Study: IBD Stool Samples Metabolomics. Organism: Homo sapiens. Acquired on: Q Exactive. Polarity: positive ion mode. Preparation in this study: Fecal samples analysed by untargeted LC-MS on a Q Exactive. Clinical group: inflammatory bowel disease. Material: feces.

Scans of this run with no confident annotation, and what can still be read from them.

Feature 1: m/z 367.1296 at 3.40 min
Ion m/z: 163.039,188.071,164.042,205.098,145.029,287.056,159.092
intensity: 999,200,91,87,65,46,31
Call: Likely N-Caffeoyltryptophan, O=C(C=Cc1ccc(O)c(O)c1)NC(Cc1c[nH]c2ccccc12)C(=O)O (C20H18N2O5, [M+H]+). (p = 0.77).
Candidates for C20H18N2O5 [M+H]+, with the chance of each: N-Caffeoyltryptophan, O=C(C=Cc1ccc(O)c(O)c1)NC(Cc1c[nH]c2ccccc12)C(=O)O 0.77 | NC(Cc1c[nH]c2ccccc12)C(=O)OC(=O)C=Cc1ccc(O)c(O)c1 0.03 | something else 0.20
Peaks: 205.098 C11H13N2O2+ from *NC(Cc1c[nH]c2ccccc12)C(=O)O | 188.071 C11H10NO2+ from *C(Cc1c[nH]c2ccccc12)C(=O)O | 163.039 C9H7O3+ caffeoyl acylium | 145.029 C9H5O2+

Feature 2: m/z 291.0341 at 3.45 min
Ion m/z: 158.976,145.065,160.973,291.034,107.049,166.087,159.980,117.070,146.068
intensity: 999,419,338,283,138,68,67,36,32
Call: Ion formula probably C16H13Cl2O+. (p = 0.89).
Peaks: 291.034 C16H13Cl2O+ precursor | 158.976 C7H5Cl2+ loss of C9H8O | 145.065 C10H9O+ loss of C6H4Cl2 | 107.049 C7H7O+ loss of C9H6Cl2

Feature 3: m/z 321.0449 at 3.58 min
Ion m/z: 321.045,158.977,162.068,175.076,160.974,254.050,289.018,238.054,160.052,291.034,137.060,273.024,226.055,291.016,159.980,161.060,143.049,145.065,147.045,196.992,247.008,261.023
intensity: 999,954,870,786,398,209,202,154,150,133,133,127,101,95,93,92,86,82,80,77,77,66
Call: Ion formula probably C17H15Cl2O2+. (p = 0.69).
Peaks: 321.045 C17H15Cl2O2+ precursor | 291.034 C16H13Cl2O+ loss of CH2O | 289.018 C16H11Cl2O+ loss of CH4O | 273.024 C16H11Cl2+ loss of CH4O2 | 261.023 C15H11Cl2+ loss of C2H4O2 | 254.050 C16H11ClO+• | 247.008 C14H9Cl2+ loss of C3H6O2 | 238.054 C16H11Cl+• | 226.055 C15H11Cl+• | 196.992 C10H7Cl2+ loss of C7H8O2 | 175.076 C11H11O2+ loss of C6H4Cl2 | 162.068 C10H10O2+• | 161.060 C10H9O2+ loss of C7H6Cl2 | 160.052 C10H8O2+• | 158.977 C7H5Cl2+ loss of C10H10O2 | 147.045 C9H7O2+ loss of C8H8Cl2 | 145.065 C10H9O+ loss of C7H6Cl2O | 143.049 C10H7O+ loss of C7H8Cl2O | 137.060 C8H9O2+ loss of C9H6Cl2

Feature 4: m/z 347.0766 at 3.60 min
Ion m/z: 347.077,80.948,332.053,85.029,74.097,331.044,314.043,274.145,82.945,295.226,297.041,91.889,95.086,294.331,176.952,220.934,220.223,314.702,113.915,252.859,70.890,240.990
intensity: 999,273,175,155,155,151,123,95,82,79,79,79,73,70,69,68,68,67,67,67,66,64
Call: Ion formula probably C17H15O8+.

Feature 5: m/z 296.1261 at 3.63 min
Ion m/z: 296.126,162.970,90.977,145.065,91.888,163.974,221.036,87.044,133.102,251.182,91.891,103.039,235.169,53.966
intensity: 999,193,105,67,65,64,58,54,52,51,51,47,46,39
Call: Fragments with one fitting formula: 133.102 C10H13+, 103.039 C4H7O3+, 87.044 C4H7O2+.

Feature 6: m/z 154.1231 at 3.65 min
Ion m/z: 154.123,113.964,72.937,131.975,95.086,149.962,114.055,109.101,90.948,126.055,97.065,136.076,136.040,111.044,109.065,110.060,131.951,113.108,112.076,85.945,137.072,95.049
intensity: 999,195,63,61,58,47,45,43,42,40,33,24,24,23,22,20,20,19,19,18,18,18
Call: Ion formula probably C9H16NO+.

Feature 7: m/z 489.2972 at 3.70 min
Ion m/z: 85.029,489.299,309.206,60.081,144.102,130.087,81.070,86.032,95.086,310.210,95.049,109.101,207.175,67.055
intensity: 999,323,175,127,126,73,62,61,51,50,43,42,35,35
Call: Candidate ion formulas, none certain: C27H41N2O6+ (score 0.17, explains 95%). Fragments with one fitting formula: 144.102 C7H14NO2+, 130.087 C6H12NO2+, 95.086 C7H11+, 85.029 C4H5O2+, 81.070 C6H9+, 60.081 C3H10N+. Commonly read as 85.029 (the acylcarnitine marker), though other structures fit.

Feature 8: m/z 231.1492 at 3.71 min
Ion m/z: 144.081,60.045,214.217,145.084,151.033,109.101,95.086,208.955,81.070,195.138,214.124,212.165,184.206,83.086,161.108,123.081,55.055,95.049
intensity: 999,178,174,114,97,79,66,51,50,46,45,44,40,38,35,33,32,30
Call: Ion C14H19N2O+, likely [M+H]+ of C14H18N2O; structure open. (p = 0.81).
Candidates for C14H18N2O [M+H]+, with the chance of each: tryptamine-C4:0, CCCC(=O)NCCc1c[nH]c2ccccc12 0.21 | N-[2-(1H-indol-3-yl)ethyl]-2-methylpropanamide, CC(C)C(=O)NCCc1c[nH]c2ccccc12 0.05 | something else 0.74
Peaks: 214.124 C14H16NO+ loss of NH3 | 144.081 C10H10N+ loss of C4H9NO | 109.101 C8H13+ loss of C6H6N2O | 95.086 C7H11+ loss of C7H8N2O | 81.070 C6H9+ loss of C8H10N2O | 60.045 C2H6NO+ loss of C12H13N

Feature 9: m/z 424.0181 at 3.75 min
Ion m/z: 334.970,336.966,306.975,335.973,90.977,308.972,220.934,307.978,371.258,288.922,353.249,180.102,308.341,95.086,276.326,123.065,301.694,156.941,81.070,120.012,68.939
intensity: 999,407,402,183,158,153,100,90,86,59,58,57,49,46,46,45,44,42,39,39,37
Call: Reads as inorganic or metal-containing ion. (p = 0.65)

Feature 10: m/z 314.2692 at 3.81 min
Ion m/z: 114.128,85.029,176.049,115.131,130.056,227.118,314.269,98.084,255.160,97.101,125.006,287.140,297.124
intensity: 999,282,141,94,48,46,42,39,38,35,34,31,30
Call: The ion is C18H36NO3+. A better scan would help confirm this. (p = 0.95).
Peaks: 314.269 C18H36NO3+ precursor | 114.128 C7H16N+ | 85.029 C4H5O2+

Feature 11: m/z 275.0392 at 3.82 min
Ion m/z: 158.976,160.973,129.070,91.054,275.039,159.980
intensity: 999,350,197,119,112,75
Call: Ion formula probably C16H13Cl2+. (p = 0.80).
Peaks: 275.039 C16H13Cl2+ precursor | 158.976 C7H5Cl2+ loss of C9H8 | 129.070 C10H9+ loss of C6H4Cl2 | 91.054 C7H7+ loss of C9H6Cl2

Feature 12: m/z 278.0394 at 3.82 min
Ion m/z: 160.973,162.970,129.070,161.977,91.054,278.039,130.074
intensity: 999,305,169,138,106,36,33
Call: Reads as inorganic or metal-containing ion. (p = 0.80)

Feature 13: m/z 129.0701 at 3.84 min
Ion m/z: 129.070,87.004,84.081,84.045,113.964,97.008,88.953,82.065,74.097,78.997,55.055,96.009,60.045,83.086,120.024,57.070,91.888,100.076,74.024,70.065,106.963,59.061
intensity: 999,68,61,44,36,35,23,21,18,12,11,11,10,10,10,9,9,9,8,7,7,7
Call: No confident match or formula.

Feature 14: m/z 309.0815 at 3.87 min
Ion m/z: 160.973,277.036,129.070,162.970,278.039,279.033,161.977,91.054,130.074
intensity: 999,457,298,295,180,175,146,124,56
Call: Fragments with one fitting formula: 91.054 C7H7+.

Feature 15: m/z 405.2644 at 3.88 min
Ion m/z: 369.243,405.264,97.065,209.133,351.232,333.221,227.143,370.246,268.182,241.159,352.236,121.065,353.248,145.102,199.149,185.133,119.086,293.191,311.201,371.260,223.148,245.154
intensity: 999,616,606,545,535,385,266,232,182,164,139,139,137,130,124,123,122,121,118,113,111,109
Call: Tentatively 7alpha,12alpha-dihydroxy-3-oxochol-4-en-24-oate, CC(CCC(=O)O)C1CCC2C3C(O)CC4=CC(=O)CCC4(C)C3CC(O)C12C or a related isomer (C24H36O5, [M+H]+). (p = 0.51).
Candidates for C24H36O5 [M+H]+, with the chance of each: 7alpha,12alpha-dihydroxy-3-oxochol-4-en-24-oate, CC(CCC(=O)O)C1CCC2C3C(O)CC4=CC(=O)CCC4(C)C3CC(O)C12C 0.36 | 3alpha,12alpha-Dihydroxy-6-oxo-5beta-chol-7-en-24-oic Acid, CC(CCC(=O)O)C1CCC2C3=CC(=O)C4CC(O)CCC4(C)C3CC(O)C21C 0.12 | something else 0.52
Peaks: 405.264 C24H37O5+ precursor | 369.243 C24H33O3+ loss of 2 H2O | 351.232 C24H31O2+ loss of 3 H2O | 333.221 C24H29O+ loss of H8O4 | 311.201 C21H27O2+ loss of C3H10O3 | 293.191 C21H25O+ loss of C3H12O4 | 268.182 C19H24O+• | 245.154 C16H21O2+ loss of C8H16O3 | 241.159 C17H21O+ loss of C7H16O4 | 227.143 C16H19O+ loss of C8H18O4 | 209.133 C16H17+ loss of C8H20O5 | 199.149 C15H19+ | 185.133 C14H17+ | 145.102 C11H13+ | 121.065 C8H9O+ | 119.086 C9H11+ | 97.065 C6H9O+

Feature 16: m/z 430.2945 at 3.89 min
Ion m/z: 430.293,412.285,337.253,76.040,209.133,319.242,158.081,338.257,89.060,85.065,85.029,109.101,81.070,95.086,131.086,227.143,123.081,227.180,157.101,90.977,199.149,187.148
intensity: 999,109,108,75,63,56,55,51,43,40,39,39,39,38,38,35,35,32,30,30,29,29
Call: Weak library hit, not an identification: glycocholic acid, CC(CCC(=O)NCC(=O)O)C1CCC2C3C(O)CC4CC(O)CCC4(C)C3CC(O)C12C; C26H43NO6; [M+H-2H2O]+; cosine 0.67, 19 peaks. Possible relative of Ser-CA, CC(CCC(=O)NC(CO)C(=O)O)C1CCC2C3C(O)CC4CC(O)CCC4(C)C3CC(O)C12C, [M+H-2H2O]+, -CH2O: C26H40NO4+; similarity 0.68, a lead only. Precursor loses H2O to 412.285. Fragments with one fitting formula: 158.081 C7H12NO3+, 157.101 C12H13+, 131.086 C10H11+, 123.081 C8H11O+, 109.101 C8H13+, 95.086 C7H11+, 89.060 C4H9O2+, 85.065 C5H9O+, 85.029 C4H5O2+, 81.070 C6H9+, 76.040 C2H6NO2+. Commonly read as 89.060 (polyethylene glycol unit), though other structures fit.

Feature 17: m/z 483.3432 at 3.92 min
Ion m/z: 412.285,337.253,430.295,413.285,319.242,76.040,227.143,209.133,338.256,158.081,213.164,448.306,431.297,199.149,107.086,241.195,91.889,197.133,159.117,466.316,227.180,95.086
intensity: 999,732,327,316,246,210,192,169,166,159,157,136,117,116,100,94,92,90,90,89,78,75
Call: Likely glycocholic acid, CC(CCC(=O)NCC(=O)O)C1CCC2C3C(O)CC4CC(O)CCC4(C)C3CC(O)C12C (C26H43NO6, [M+NH4]+). (p = 0.70).
Candidates for C26H43NO6 [M+NH4]+, with the chance of each: glycocholic acid, CC(CCC(=O)NCC(=O)O)C1CCC2C3C(O)CC4CC(O)CCC4(C)C3CC(O)C12C 0.70 | glycohyocholic acid, CC(CCC(=O)NCC(=O)O)C1CCC2C3C(O)C(O)C4CC(O)CCC4(C)C3CCC12C 0.06 | CC(CCC(=O)NCC(=O)O)C1CCC2C3(O)CCC4CC(O)CCC4(C)C3CC(O)C12C 0.03 | something else 0.21
Peaks: 466.316 C26H44NO6+ loss of NH3 | 448.306 C26H42NO5+ loss of H2O + NH3 | 412.285 C26H38NO3+ loss of H9NO3 | 337.253 C24H33O+ loss of C2H14N2O5 | 319.242 C24H31+ loss of C2H16N2O6 | 241.195 C18H25+ | 227.180 C17H23+ | 227.143 C16H19O+ | 213.164 C16H21+ | 209.133 C16H17+ | 199.149 C15H19+ | 197.133 C15H17+ | 159.117 C12H15+ | 158.081 C7H12NO3+ from *C(C)CCC(=O)NCC(=O)O | 107.086 C8H11+ | 95.086 C7H11+ | 76.040 C2H6NO2+

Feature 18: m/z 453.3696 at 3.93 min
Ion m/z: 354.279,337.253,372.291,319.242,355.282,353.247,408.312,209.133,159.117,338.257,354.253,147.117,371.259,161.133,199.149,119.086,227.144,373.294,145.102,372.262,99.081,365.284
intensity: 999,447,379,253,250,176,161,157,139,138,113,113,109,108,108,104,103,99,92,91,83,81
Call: Ion formula probably C26H49N2O4+. (p = 0.84).
Peaks: 408.312 C24H42NO4+ loss of C2H7N | 372.291 C24H38NO2+ loss of C2H11NO2 | 354.279 C24H36NO+ loss of C2H13NO3 | 227.144 C16H19O+ | 209.133 C16H17+ | 199.149 C15H19+ | 161.133 C12H17+ | 159.117 C12H15+ | 147.117 C11H15+ | 145.102 C11H13+ | 119.086 C9H11+ | 99.081 C6H11O+

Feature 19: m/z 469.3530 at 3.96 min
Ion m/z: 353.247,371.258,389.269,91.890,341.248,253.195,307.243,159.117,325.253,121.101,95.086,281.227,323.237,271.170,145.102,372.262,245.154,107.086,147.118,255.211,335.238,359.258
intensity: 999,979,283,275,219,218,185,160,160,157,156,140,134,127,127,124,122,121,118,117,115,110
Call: Ion formula probably C27H49O6+. This ion alone may not settle the call. (p = 0.51).
Peaks: 389.269 C24H37O4+ loss of C3H12O2 | 371.258 C24H35O3+ loss of C3H14O3 | 353.247 C24H33O2+ loss of C3H16O4 | 255.211 C19H27+ | 253.195 C19H25+ | 245.154 C16H21O2+ | 159.117 C12H15+ | 147.118 C11H15+ | 145.102 C11H13+ | 121.101 C9H13+ | 107.086 C8H11+ | 95.086 C7H11+

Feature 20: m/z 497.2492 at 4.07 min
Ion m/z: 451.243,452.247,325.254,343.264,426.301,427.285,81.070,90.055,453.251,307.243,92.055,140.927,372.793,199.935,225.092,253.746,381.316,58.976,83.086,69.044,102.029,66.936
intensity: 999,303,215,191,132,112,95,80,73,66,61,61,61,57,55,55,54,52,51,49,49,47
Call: Precursor loses CH2O2 to 451.243. Fragments with one fitting formula: 90.055 C3H8NO2+, 83.086 C6H11+, 81.070 C6H9+.

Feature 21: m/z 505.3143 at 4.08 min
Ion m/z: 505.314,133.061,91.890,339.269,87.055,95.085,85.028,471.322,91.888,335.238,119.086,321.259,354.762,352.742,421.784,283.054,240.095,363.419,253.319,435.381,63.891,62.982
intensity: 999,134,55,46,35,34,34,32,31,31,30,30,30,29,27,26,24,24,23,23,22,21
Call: The ion is C27H46NaO7+. This ion alone may not settle the call.

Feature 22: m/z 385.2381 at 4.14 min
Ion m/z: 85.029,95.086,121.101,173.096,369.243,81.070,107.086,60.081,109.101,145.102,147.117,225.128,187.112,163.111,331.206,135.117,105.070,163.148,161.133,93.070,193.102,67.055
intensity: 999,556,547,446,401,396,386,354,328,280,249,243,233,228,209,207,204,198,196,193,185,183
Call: Ion C24H33O4+, likely [M+H]+ of C24H32O4; structure open. (p = 0.84).
Candidates for C24H32O4 [M+H]+, with the chance of each: Resibufogenin, CC12CCC(O)CC1CCC1C2CCC2(C)C(c3ccc(=O)oc3)CC3OC312 0.20 | CC(CCC(=O)O)C1CCC2C3C=CC4=CC(=O)C5OC5C4(C)C3CCC12C 0.04 | something else 0.76
Peaks: 331.206 C24H27O+ loss of 3 H2O | 225.128 C16H17O+ loss of C8H16O3 | 193.102 C15H13+ loss of C9H20O4 | 187.112 C13H15O+ loss of C11H18O3 | 173.096 C12H13O+ | 163.148 C12H19+ | 163.111 C11H15O+ | 161.133 C12H17+ | 147.117 C11H15+ | 145.102 C11H13+ | 135.117 C10H15+ | 121.101 C9H13+ | 109.101 C8H13+ | 107.086 C8H11+ | 105.070 C8H9+ | 95.086 C7H11+ | 93.070 C7H9+ | 85.029 C4H5O2+ | 81.070 C6H9+ | 67.055 C5H7+
